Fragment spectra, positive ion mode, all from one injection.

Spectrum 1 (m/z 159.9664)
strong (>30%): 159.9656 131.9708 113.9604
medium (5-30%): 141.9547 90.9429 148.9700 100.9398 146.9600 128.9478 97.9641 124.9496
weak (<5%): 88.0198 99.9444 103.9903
Precursor loses H2O to 141.9547, CO to 131.9708, CH2O2 to 113.9604, C2H4O2 to 99.9444. Formula: undetermined. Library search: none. It comes off at 1.2 min.

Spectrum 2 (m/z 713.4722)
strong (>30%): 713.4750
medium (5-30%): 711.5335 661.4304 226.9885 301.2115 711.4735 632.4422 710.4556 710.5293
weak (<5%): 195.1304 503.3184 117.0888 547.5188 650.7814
Tentative composition C37H71NaO9P+. This ion alone may not settle the call. It comes off at 6.0 min.

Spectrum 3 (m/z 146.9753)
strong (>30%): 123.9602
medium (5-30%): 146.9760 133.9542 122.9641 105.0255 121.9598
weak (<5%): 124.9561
Likely inorganic or metal-containing ion. It comes off at 7.0 min.

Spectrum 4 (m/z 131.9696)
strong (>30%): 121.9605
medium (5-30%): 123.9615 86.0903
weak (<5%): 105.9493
Likely inorganic or metal-containing ion. A better scan would help confirm this. It comes off at 7.5 min.

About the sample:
Source: Homo sapiens
Instrument: maXis
Run details: material: skin; clinical group: healthy
Title: DrugMetabolism
